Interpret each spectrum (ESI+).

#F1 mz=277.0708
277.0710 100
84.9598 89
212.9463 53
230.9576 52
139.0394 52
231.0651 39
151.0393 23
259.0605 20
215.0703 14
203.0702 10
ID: Ion formula C14H13O6+; adduct and structure open. Retention 903 s.

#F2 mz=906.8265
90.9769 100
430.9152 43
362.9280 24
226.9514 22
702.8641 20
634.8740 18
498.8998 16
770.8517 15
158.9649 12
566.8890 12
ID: Likely salt cluster ion: C13H13O26Na14+. Retention 1349 s.

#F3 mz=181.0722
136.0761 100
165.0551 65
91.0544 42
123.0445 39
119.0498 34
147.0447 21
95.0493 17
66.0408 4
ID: Small ions: 136.0761 C8H10NO+, 123.0445 C7H7O2+, 91.0544 C7H7+. Possible markers: 136.0761 (tyrosine immonium), 91.0544 (benzyl or tropylium). No formula scored well. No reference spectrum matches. Retention 184 s.

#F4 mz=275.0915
139.0392 100 C7H7O3+ loss of C8H8O2
107.0493 34 C7H7O+ loss of C8H8O4
275.0909 15 precursor
149.0600 13 C9H9O2+ loss of C6H6O3
135.9936 7
60.0288 7
ID: Tentatively Afzelechin, Oc1ccc(C2Oc3cc(O)cc(O)c3CC2O)cc1 (C15H14O5, [M+H]+). Retention 614 s.
Ranked candidates for C15H14O5 [M+H]+: Afzelechin, Oc1ccc(C2Oc3cc(O)cc(O)c3CC2O)cc1 (0.68); none of these (0.32)

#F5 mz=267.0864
139.0394 100 C7H7O3+ loss of C6H8O3
249.0759 41 C13H13O5+ loss of H2O
267.0865 26 precursor
53.0307 5
ID: Best ion formula, uncertain: C13H15O6+. Retention 476 s.

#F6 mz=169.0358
169.0358 100 precursor
126.0301 21 C4H4N3O2+ loss of HNCO
128.0196 11
141.0409 11 C4H5N4O2+ loss of CO
152.0088 7
ID: Tentatively Uric acid, O=c1[nH]c(=O)c2[nH]c(O)nc2[nH]1 (C5H4N4O3, [M+H]+). Retention 144 s.
Ranked candidates for C5H4N4O3 [M+H]+: Uric acid, O=c1[nH]c(=O)c2[nH]c(O)nc2[nH]1 (0.68); 2,4-dihydro-1H-pyrazolo[4,3-d]pyrimidine-3,5,7-trione, O=c1[nH]c(=O)c2[nH][nH]c(=O)c2[nH]1 (0.07); none of these (0.25)

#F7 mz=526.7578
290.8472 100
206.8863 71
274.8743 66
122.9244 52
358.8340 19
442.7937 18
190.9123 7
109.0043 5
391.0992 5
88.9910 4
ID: Likely inorganic or metal-containing ion. Retention 72 s.

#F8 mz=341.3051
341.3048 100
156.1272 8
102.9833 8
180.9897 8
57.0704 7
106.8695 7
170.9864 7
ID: Ion formula C21H41O3+; adduct and structure open. This ion alone may not settle the call. Retention 1136 s.

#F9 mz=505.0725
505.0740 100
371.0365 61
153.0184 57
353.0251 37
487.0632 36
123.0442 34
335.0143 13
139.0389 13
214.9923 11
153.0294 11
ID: Neutral losses: H2O to 487.0632. Small ions: 153.0294 C6H5N2O3+, 139.0389 C7H7O3+, 123.0442 C7H7O2+. No formula scored well. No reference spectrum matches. Retention 741 s.

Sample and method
Organism or sample type: Camellia sinensis
MS platform: Thermo Q-Exactive Focus
Time: 4 years storage
Treatment: Liubao tea
Material: dark tea leaves
Factory: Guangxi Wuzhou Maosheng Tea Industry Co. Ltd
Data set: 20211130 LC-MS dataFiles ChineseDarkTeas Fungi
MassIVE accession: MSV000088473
